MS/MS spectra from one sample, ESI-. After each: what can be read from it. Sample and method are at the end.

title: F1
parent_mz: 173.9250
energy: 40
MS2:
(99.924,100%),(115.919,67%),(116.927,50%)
Likely metal adduct ion. Eluted at 539 s.

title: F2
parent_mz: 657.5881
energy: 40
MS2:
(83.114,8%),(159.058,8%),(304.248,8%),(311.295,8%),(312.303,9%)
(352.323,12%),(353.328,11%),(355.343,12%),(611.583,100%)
The ion is C39H78NO6-. The selected precursor is its M+1 isotope peak. Eluted at 799 s.

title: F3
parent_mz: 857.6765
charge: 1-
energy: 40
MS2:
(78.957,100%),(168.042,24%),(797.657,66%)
The ion is C48H94N2O8P-. Some main peaks are unassigned, so the spectrum may be mixed. Eluted at 819 s.

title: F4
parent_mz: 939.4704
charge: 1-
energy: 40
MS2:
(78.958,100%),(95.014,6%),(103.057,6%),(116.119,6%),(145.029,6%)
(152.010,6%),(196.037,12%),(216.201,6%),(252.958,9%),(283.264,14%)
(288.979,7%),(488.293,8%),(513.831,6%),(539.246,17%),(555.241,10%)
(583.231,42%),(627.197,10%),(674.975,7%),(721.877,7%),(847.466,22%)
Unassigned. Eluted at 548 s.

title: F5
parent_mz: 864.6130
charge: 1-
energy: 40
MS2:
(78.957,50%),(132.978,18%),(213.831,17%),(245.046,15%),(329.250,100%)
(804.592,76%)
Ion formula probably C49H87NO9P-. Eluted at 510 s.

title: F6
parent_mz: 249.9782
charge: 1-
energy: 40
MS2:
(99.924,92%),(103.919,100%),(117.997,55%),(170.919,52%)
Likely inorganic or metal-containing ion. Eluted at 747 s.

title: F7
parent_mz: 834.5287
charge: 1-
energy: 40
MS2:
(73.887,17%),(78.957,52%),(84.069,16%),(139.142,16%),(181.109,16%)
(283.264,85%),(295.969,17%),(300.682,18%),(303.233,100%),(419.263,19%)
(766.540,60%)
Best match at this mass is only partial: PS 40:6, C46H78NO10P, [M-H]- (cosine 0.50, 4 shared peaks). Eluted at 604 s.

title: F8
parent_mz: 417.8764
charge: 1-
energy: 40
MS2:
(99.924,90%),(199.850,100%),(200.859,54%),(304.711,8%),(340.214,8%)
Likely inorganic or metal-containing ion. Eluted at 1154 s.

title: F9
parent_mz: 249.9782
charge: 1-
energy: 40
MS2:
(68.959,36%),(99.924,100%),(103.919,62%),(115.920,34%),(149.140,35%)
Likely inorganic or metal-containing ion. Eluted at 1163 s.

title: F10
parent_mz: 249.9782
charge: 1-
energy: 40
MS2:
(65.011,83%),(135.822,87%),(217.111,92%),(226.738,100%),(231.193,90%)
Likely inorganic or metal-containing ion. This scan alone may not settle the call. Eluted at 580 s.

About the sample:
Species: Mus musculus
Instrument: Thermo Q Exactive Plus Orbitrap
Time: 3 days post-surgery
Genotype: Fgf21 floxed control (wild type)
Treatment: transverse aortic constriction
Material: heart
Method: negative ion mode, reversed phase C18
This injection: sample source: Heart
Study: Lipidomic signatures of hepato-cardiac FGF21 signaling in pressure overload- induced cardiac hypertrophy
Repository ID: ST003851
